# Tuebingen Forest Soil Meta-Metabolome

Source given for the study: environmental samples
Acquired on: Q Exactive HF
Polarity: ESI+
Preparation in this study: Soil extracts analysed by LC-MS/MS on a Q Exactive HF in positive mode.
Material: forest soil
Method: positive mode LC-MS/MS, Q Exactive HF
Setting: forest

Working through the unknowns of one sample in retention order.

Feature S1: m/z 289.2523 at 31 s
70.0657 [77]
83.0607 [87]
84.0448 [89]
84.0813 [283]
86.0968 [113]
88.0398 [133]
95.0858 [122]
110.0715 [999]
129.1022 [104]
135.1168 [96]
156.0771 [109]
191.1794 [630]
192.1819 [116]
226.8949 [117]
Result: Small ions: 135.1168 C10H15+, 95.0858 C7H11+, 88.0398 C3H6NO2+, 86.0968 C5H12N+, 84.0813 C5H10N+, 84.0448 C4H6NO+, 83.0607 C4H7N2+. Commonly read as 84.0813 (lysine or pipecolate immonium), though other structures fit.

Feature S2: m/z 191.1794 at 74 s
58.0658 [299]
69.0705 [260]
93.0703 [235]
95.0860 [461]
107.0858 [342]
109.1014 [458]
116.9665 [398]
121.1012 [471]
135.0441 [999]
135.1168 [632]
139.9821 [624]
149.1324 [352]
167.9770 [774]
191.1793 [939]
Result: Best ion formula, uncertain: C14H23+.

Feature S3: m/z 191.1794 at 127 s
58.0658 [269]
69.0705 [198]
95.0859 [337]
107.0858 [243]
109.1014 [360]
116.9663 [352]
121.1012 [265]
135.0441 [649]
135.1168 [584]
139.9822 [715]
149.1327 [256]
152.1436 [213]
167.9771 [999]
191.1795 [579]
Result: Best ion formula, uncertain: C14H23+. Some main peaks are unassigned, so the spectrum may be mixed.

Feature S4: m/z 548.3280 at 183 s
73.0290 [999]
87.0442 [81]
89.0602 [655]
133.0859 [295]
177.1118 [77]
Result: C23H50NO13+; most likely C23H46O13 as [M+NH4]+. No structure assigned.
Chance of each structure for C23H46O13 [M+NH4]+: O=COCCOCCOCCOCCOCCOCCOCCOCCOCCOCCOCCO (in silico) 0.20; other 0.80
Peak formulas, by exact mass: 73.0290 C3H5O2+; 87.0442 C4H7O2+; 89.0602 C4H9O2+; 133.0859 C6H13O3+; 177.1118 C8H17O4+

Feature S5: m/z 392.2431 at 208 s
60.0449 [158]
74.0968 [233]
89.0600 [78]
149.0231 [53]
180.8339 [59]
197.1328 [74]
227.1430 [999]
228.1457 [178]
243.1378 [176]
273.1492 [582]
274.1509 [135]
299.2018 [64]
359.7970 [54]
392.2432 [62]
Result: Best ion formula, uncertain: C22H34NO5+.
Peak formulas, by exact mass: 60.0449 C2H6NO+; 74.0968 C4H12N+; 149.0231 C8H5O3+; 197.1328 C15H17+ (C7H17NO5 lost); 227.1430 C16H19O+ (C6H15NO4 lost); 243.1378 C16H19O2+ (C6H15NO3 lost); 273.1492 C17H21O3+ (C5H13NO2 lost); 299.2018 C20H27O2+ (C2H7NO3 lost); 392.2432 precursor

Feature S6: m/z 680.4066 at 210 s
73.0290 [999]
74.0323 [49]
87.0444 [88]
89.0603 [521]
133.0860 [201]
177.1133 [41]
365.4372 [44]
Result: C29H62NO16+; most likely C29H58O16 as [M+NH4]+. No structure assigned. Class: Carboxylic acids and derivatives.
Chance of each structure for C29H58O16 [M+NH4]+: O=COCCOCCOCCOCCOCCOCCOCCOCCOCCOCCOCCOCCOCCOCCO (in silico) 0.18; O=C(O)CCOCCOCCOCCOCCOCCOCCOCCOCCOCCOCCOCCOCCOCCO 0.07; COC(=O)COCCOCCOCCOCCOCCOCCOCCOCCOCCOCCOCCOCCOCCO 0.04; other 0.71
Peak formulas, by exact mass: 73.0290 C3H5O2+; 87.0444 C4H7O2+; 89.0603 C4H9O2+; 133.0860 C6H13O3+; 177.1133 C8H17O4+

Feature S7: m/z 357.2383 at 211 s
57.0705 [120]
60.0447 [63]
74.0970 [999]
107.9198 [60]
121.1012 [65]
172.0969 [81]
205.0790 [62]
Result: Best ion formula, uncertain: C18H33N2O5+.
Peak formulas, by exact mass: 57.0705 C4H9+; 60.0447 C2H6NO+; 74.0970 C4H12N+; 121.1012 C9H13+; 172.0969 C8H14NO3+ (C10H19NO2 lost)

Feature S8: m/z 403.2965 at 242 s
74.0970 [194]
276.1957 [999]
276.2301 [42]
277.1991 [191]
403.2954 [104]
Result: Small ions: 74.0970 C4H12N+. Formula candidates: C24H39N2O3+, score 0.16.
